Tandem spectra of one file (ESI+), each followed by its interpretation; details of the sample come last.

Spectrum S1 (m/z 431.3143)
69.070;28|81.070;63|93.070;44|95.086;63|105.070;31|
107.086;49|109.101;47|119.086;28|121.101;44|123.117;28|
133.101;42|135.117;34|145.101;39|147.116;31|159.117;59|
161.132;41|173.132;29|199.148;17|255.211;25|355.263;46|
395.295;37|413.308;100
The ion is C27H43O4+. Likely class: Steroids and steroid derivatives. Elutes at 4.5 min.
Peak assignments: 69.070 = C5H9+; 81.070 = C6H9+; 93.070 = C7H9+; 95.086 = C7H11+; 105.070 = C8H9+; 107.086 = C8H11+; 109.101 = C8H13+; 119.086 = C9H11+; 121.101 = C9H13+; 123.117 = C9H15+; 133.101 = C10H13+; 135.117 = C10H15+; 145.101 = C11H13+; 147.116 = C11H15+; 159.117 = C12H15+; 161.132 = C12H17+; 173.132 = C13H17+; 199.148 = C15H19+; 255.211 = C19H27+; 355.263 = C24H35O2+ (loss of C3H8O2); 395.295 = C27H39O2+ (loss of 2 H2O)

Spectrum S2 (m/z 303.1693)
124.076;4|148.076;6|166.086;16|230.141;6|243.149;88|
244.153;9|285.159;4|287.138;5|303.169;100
Tentatively CCC1=C(C)C(=O)NC1=Cc1[nH]c(C)c(CCC(=O)O)c1C or a related isomer (C17H22N2O3, [M+H]+). Likely class: Tetrapyrroles and derivatives. Elutes at 4.6 min.
Peak assignments: 124.076 = C7H10NO+; 148.076 = C9H10NO+; 166.086 = C9H12NO2+; 243.149 = C15H19N2O+ (loss of C2H4O2); 285.159 = C17H21N2O2+ (loss of H2O); 287.138 = C16H19N2O3+ (loss of CH4); 303.169 = C17H23N2O3+ (precursor)
Candidates for C17H22N2O3 [M+H]+, with the chance of each: CCC1=C(C)C(=O)NC1=Cc1[nH]c(C)c(CCC(=O)O)c1C: 20%; CCC1=C(CC)C(=Cc2[nH]cc(CCC(=O)O)c2C)NC1=O: 4%; CCC1=C(C)C(=O)NC1=Cc1cc(C)c(CCCC(=O)O)[nH]1: 3%; not listed: 73%

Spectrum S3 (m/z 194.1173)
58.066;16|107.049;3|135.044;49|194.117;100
Tentatively (4-carboxyphenyl)methyl-trimethylazanium, C[N+](C)(C)Cc1ccc(C(=O)O)cc1 (C11H16NO2, [M]+). Elutes at 4.5 min.
Peak assignments: 58.066 = C3H8N+; 107.049 = C7H7O+ (loss of C4H9NO); 135.044 = C8H7O2+ (loss of C3H9N); 194.117 = C11H16NO2+ (precursor)
Candidates for C11H16NO2 [M]+, with the chance of each: (4-carboxyphenyl)methyl-trimethylazanium, C[N+](C)(C)Cc1ccc(C(=O)O)cc1: 58%; (3-carboxyphenyl)methyl-trimethylazanium, C[N+](C)(C)Cc1cccc(C(=O)O)c1: 6%; not listed: 36%

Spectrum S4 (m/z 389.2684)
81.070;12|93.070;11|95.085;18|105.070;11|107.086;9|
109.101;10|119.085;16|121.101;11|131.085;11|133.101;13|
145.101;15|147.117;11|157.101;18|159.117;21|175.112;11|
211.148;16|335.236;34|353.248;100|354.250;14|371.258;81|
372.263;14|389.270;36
[M+H-2H2O]+ of C24H40O6; probably CC(CCC(=O)O)C1CCC2C3C(O)C(O)C4CC(O)CCC4(C)C3CC(O)C12C or a near isomer. Likely class: Steroids and steroid derivatives. Elutes at 4.5 min.
Peak assignments: 81.070 = C6H9+; 93.070 = C7H9+; 95.085 = C7H11+; 105.070 = C8H9+; 107.086 = C8H11+; 109.101 = C8H13+; 119.085 = C9H11+; 121.101 = C9H13+; 131.085 = C10H11+; 133.101 = C10H13+; 145.101 = C11H13+; 147.117 = C11H15+; 157.101 = C12H13+; 159.117 = C12H15+; 175.112 = C12H15O+; 211.148 = C16H19+; 335.236 = C24H31O+ (loss of 3 H2O); 353.248 = C24H33O2+ (loss of 2 H2O); 371.258 = C24H35O3+ (loss of H2O); 389.270 = C24H37O4+ (precursor)
Candidates, with the chance of each: 3beta,7alpha,12alpha-Trihydroxychol-5-en-24-oic Acid, CC(CCC(=O)O)C1CCC2C3C(O)C=C4CC(O)CCC4(C)C3CC(O)C12C as [M+H-H2O]+: 11%; CC(CCC(=O)O)C1CCC2C3C(O)C(O)C4CC(O)CCC4(C)C3CC(O)C12C as [M+H-2H2O]+: 5%; CC(CCC(=O)O)C1CCC2C3C(=O)C(O)C4CC(O)CCC4(C)C3CCC12C as [M+H-H2O]+: 4%; not listed: 80%

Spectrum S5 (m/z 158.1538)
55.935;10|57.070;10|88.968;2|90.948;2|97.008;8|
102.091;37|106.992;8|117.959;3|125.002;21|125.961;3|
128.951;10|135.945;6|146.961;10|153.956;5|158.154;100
Ion C9H20NO+, likely [M+H]+ of C9H19NO; structure open. Elutes at 4.6 min.

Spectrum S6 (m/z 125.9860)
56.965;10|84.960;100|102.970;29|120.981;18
Likely calcium adduct ion: CaC3H4NO2+. Elutes at 4.4 min.

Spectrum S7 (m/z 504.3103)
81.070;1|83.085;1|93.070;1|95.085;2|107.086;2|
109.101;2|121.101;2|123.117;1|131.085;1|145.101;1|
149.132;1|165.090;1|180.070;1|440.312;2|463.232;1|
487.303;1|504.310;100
Ion C27H47NNaO4S+, likely [M+Na]+ of C27H47NO4S; structure open. Likely class: Steroids and steroid derivatives. Another ion of the same compound would help confirm this. Elutes at 4.5 min.
Peak assignments: 81.070 = C6H9+; 83.085 = C6H11+; 93.070 = C7H9+; 95.085 = C7H11+; 107.086 = C8H11+; 109.101 = C8H13+; 121.101 = C9H13+; 123.117 = C9H15+; 131.085 = C10H11+; 145.101 = C11H13+; 149.132 = C11H17+; 440.312 = C26H43NNaO3+ (loss of CH4OS); 504.310 = C27H47NNaO4S+ (precursor)

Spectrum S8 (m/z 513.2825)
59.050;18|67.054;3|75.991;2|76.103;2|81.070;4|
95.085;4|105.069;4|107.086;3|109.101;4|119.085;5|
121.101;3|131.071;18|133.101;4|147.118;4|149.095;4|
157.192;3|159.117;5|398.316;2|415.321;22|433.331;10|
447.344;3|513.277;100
Low-mass fragments fit 159.117 C12H15+, 147.118 C11H15+, 133.101 C10H13+, 131.071 C6H11O3+, 121.101 C9H13+, 119.085 C9H11+, 109.101 C8H13+, 107.086 C8H11+, 105.069 C8H9+, 95.085 C7H11+, 81.070 C6H9+, 67.054 C5H7+, 59.050 C3H7O+. Formula: undetermined. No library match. Elutes at 4.6 min.

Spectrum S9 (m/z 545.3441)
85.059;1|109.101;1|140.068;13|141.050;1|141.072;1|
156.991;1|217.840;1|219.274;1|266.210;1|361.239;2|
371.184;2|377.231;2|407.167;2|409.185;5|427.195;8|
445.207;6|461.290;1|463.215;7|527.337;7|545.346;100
Best ion formula, uncertain: C30H50NaO7+. Elutes at 4.5 min.

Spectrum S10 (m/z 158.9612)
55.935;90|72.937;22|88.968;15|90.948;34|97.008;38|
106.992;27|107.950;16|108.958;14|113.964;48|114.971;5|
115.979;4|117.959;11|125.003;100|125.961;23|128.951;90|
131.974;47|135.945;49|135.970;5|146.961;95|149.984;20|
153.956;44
Likely inorganic or metal-containing ion. Elutes at 4.5 min.

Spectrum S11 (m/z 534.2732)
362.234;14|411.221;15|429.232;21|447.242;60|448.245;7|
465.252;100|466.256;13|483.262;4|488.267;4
Candidate ion formulas, none certain: C25H44NO9S+ 0.44. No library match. Elutes at 4.5 min.

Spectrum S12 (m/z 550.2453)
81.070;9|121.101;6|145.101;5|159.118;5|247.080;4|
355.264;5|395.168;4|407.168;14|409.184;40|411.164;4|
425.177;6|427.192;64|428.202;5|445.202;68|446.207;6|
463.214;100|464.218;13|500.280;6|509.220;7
Low-mass fragments fit 159.118 C12H15+, 121.101 C9H13+, 81.070 C6H9+. Candidate ion formulas, none certain: C28H40NO8S+ 0.45. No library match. Elutes at 4.5 min.

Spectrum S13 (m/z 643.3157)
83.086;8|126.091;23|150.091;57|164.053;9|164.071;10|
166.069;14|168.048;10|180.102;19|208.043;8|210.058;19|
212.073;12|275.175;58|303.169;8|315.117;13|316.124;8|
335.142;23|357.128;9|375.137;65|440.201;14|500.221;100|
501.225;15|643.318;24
Ion C33H47N4O7S+, likely [M+H]+ of C33H46N4O7S; structure open. Elutes at 4.5 min.
Peak assignments: 83.086 = C6H11+; 126.091 = C7H12NO+; 150.091 = C9H12NO+; 164.053 = C9H10NS+; 164.071 = C9H10NO2+; 166.069 = C9H12NS+; 168.048 = C8H10NOS+; 180.102 = C10H14NO2+; 208.043 = C10H10NO2S+; 210.058 = C10H12NO2S+; 275.175 = C16H23N2O2+; 303.169 = C17H23N2O3+; 357.128 = C19H21N2O3S+; 375.137 = C19H23N2O4S+; 440.201 = C24H30N3O3S+; 500.221 = C26H34N3O5S+; 643.318 = C33H47N4O7S+ (precursor)

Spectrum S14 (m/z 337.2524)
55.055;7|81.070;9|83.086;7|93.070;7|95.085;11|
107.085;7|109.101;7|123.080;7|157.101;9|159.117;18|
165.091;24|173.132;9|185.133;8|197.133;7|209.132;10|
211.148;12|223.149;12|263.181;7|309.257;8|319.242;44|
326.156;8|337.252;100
Best ion formula, uncertain: C24H33O+. Elutes at 4.5 min.
Peak assignments: 55.055 = C4H7+; 81.070 = C6H9+; 83.086 = C6H11+; 93.070 = C7H9+; 95.085 = C7H11+; 107.085 = C8H11+; 109.101 = C8H13+; 123.080 = C8H11O+; 157.101 = C12H13+; 159.117 = C12H15+; 173.132 = C13H17+; 185.133 = C14H17+; 197.133 = C15H17+; 209.132 = C16H17+; 211.148 = C16H19+; 223.149 = C17H19+; 263.181 = C20H23+ (loss of C4H10O); 309.257 = C23H33+ (loss of CO); 319.242 = C24H31+ (loss of H2O); 337.252 = C24H33O+ (precursor)

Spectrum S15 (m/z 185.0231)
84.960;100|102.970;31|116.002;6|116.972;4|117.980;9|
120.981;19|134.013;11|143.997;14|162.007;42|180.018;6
Likely calcium adduct ion: CaC5H9N2O3+. Elutes at 4.5 min.

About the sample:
Organism or sample type: Rattus norvegicus
Instrument: maXis
Material: feces
Method: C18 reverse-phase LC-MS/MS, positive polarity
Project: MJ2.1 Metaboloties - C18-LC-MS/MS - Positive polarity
